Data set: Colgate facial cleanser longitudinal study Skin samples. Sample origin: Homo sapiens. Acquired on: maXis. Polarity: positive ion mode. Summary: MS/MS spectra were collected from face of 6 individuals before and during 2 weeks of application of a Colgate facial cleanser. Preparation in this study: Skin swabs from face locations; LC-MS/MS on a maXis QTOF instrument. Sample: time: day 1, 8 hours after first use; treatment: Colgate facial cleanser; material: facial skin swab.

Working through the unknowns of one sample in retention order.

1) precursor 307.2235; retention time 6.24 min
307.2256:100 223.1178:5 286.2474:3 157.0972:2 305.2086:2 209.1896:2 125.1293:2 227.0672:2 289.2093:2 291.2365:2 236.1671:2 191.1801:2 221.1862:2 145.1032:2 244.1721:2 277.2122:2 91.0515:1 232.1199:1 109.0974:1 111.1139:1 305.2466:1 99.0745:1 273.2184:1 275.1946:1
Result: Mass differences fit CH2O to 277.2122. The ion is C17H32NaO3+. This ion alone may not settle the call.

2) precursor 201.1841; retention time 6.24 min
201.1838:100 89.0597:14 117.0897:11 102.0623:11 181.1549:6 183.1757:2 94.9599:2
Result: Likely formula C12H24O2 ([M+H]+, ion C12H25O2+). Confidence 0.74.
Structure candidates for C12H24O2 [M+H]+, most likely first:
Hexyl hexanoate, CCCCCCOC(=O)CCCCC 35%
Octyl butyrate, CCCCCCCCOC(=O)CCC 11%
Dodecanoic acid, CCCCCCCCCCCC(=O)O 8%
something else 46%

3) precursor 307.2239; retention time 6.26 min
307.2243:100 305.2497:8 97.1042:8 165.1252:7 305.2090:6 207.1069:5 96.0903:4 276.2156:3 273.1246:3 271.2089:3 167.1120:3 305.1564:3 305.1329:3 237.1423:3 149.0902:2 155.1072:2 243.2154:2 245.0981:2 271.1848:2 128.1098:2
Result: Best ion formula, uncertain: C19H31O3+. A better scan would help confirm this.

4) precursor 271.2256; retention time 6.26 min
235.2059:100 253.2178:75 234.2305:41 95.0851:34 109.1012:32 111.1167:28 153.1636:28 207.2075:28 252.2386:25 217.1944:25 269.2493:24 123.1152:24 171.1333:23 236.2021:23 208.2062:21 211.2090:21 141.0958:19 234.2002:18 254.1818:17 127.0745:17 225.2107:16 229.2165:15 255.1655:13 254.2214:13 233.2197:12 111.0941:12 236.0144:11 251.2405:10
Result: Mass differences fit 2 H2O to 235.2059, C2H2O to 229.2165, 3 H2O to 217.1944. Assigned ions: 253.2178 C16H29O2+, 235.2059 C16H27O+, 153.1636 C11H21+, 111.1167 C8H15+, 109.1012 C8H13+, 95.0851 C7H11+. Likely formula C16H30O3 ([M+H]+, ion C16H31O3+).

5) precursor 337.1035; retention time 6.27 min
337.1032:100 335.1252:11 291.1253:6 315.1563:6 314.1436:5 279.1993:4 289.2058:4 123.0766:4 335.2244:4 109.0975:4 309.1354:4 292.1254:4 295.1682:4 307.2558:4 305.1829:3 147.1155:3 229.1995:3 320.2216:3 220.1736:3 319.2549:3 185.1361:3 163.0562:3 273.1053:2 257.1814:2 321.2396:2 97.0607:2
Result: Best ion formula, uncertain: C18H18NaO5+. This ion alone may not settle the call.

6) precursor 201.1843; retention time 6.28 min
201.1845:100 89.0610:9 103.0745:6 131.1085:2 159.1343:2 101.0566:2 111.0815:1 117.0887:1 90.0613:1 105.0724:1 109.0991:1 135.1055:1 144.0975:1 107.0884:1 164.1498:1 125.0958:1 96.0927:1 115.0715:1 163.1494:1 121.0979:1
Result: The ion is C12H25O2+. A better scan would help confirm this.

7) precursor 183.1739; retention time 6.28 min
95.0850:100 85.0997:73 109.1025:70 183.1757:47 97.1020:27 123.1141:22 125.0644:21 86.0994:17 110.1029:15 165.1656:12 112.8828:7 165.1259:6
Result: The ion is C12H23O+. A better scan would help confirm this.

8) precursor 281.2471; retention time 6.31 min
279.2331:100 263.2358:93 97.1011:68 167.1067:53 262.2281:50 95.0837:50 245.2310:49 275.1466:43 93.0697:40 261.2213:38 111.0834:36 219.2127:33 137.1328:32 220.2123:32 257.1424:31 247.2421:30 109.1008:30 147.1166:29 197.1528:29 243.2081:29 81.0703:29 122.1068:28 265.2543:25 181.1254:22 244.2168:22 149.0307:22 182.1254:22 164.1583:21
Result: Mass differences fit H2O to 263.2358. Low-mass fragments fit 137.1328 C10H17+, 109.1008 C8H13+, 97.1011 C7H13+, 93.0697 C7H9+, 81.0703 C6H9+. Formula candidates: C18H33O2+, score 0.85. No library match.
